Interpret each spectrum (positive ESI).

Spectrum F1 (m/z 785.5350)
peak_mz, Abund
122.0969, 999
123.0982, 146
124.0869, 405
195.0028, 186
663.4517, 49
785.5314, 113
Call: Fragments with one fitting formula: 124.0869 C6H10N3+, 122.0969 C8H12N+. RT 22.5 min.

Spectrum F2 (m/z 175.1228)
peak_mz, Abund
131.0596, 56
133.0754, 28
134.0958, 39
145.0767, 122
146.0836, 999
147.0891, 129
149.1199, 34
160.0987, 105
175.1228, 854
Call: C11H15N2+; most likely C11H14N2 as [M+H]+. No structure assigned. Estimated probability 0.90. RT 21.4 min.
Candidates, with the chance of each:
- 6-methyl-2-propyl-1H-benzimidazole, CCCc1nc2ccc(C)cc2[nH]1 as [M+H]+ (0.18)
- 1-ethyl-2,3-dimethylbenzimidazol-3-ium, CCn1c(C)[n+](C)c2ccccc21 as [M]+ (0.03)
- not listed (0.79)

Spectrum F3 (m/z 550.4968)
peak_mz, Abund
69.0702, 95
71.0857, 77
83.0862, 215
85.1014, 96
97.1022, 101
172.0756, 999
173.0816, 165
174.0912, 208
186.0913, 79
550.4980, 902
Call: Fragments with one fitting formula: 97.1022 C7H13+, 85.1014 C6H13+, 83.0862 C6H11+, 71.0857 C5H11+, 69.0702 C5H9+. Ranked ion formulas (unconfirmed): C31H69NO4P+ 0.69. RT 21.6 min.

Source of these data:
Sample origin: Burkholderia cenocepacia
Mass spectrometer: impact II
Preparation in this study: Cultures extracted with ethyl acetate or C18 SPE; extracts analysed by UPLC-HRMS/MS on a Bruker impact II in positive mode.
Sample: extract: ethyl acetate; method: positive mode, impact II; strain: J2315; medium: M9 minimal medium
Dataset: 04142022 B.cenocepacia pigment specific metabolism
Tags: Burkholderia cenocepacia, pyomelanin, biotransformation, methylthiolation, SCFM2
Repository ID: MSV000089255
